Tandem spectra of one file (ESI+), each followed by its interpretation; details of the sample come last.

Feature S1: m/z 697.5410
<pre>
121.096   4
125.020   4 (C4H6NaO3+)
184.073   4
205.155   3 (C12H22NaO+)
245.231   3
301.253   10 (C21H33O+)
302.261   3
319.263   4 (C21H35O2+)
323.257   21
357.274   3 (C22H38NaO2+)
398.272   3
401.265   67
417.266   6 (C25H37O5+)
439.213   4
447.290   4
495.275   5
496.266   3
551.317   3
573.497   3 (C39H66NaO+)
637.481   3 (C39H66NaO5+ (C3H8O lost))
669.477   4
697.537   100 (C42H74NaO6+ (precursor))
</pre>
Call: C42H74NaO6+; most likely C42H74O6 as [M+Na]+. No structure assigned. Likely class: Steroids and steroid derivatives. This ion alone may not settle the call. Retention 922 s.

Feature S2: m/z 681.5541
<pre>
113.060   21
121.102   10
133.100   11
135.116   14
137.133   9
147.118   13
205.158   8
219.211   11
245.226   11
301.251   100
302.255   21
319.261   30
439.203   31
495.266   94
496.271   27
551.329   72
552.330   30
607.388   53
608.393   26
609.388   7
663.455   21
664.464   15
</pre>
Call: Small ions: 147.118 C11H15+, 137.133 C10H17+, 135.116 C10H15+, 121.102 C9H13+, 113.060 C6H9O2+. Retention 924 s.

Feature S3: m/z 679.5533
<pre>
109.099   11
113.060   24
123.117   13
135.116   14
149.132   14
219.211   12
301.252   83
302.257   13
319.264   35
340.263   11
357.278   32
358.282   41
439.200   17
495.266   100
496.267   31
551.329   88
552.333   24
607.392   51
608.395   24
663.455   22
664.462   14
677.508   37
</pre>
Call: Small ions: 149.132 C11H17+, 135.116 C10H15+, 123.117 C9H15+, 113.060 C6H9O2+. Retention 924 s.

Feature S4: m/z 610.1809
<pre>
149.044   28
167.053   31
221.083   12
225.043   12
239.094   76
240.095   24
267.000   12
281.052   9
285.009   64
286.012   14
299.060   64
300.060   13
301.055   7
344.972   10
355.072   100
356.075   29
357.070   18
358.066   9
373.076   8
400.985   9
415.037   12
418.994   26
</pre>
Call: Likely siloxane background ion. Retention 925 s.

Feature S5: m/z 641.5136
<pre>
323.254   15 (C15H35N2O5+)
324.267   8 (C23H34N+)
341.247   8 (C23H33O2+)
641.511   100 (C36H69N2O7+ (precursor))
</pre>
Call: Ion formula probably C36H69N2O7+. This ion alone may not settle the call. Retention 925 s.

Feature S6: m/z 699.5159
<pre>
109.101   6 (C8H13+)
184.073   9
259.202   3
321.238   40 (C18H34NaO3+)
322.242   6
355.072   4
401.264   100 (C23H38NaO4+)
402.268   14
403.272   6
415.240   16
416.245   3
417.269   3
495.271   6
513.237   4
569.303   11
597.483   3
598.493   5
625.356   3
645.362   4
671.382   5
697.540   13
699.516   74 (C41H72NaO7+ (precursor))
</pre>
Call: Ion formula probably C41H72NaO7+. This scan alone may not settle the call. Retention 930 s.

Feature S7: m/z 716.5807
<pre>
123.115   7
128.060   6
149.132   6 (C11H17+)
158.075   6
163.148   13 (C12H19+)
167.037   7
175.150   8
186.116   6
191.144   10 (C13H19O+)
193.090   8
217.189   13
321.270   7
323.273   23 (C24H35+)
324.275   10
341.283   41 (C24H37O+)
342.284   7
363.143   6
416.317   100 (C26H42NO3+)
417.318   33
418.309   6
657.491   7
714.500   6
</pre>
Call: Ion formula probably C44H78NO6+. Retention 931 s.

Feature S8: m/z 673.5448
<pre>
109.100   6 (C8H13+)
135.115   9
141.125   8
149.135   5
161.133   7
163.149   5
189.167   7
203.176   5
215.177   11
229.161   6
235.163   6
243.212   5 (C18H27+)
245.228   5
247.166   9
275.203   8
281.248   5 (C18H33O2+)
299.260   16 (C18H35O3+)
311.266   6
321.255   7 (C24H33+)
339.269   11 (C24H35O+)
357.279   100 (C24H37O2+)
358.282   13
</pre>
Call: C42H73O6+; most likely C42H72O6 as [M+H]+. No structure assigned. This scan alone may not settle the call. Retention 932 s.

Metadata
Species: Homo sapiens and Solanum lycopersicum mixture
Acquired on: maXis
Preparation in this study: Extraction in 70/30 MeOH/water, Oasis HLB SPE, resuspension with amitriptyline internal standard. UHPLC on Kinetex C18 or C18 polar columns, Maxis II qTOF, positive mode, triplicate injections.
Sample: serum percent: 20; extract: 70/30 methanol/water, SPE Oasis HLB; material: mixture of human serum (NIST SRM 1950), human fecal extracts and tomato seedling extract
Study: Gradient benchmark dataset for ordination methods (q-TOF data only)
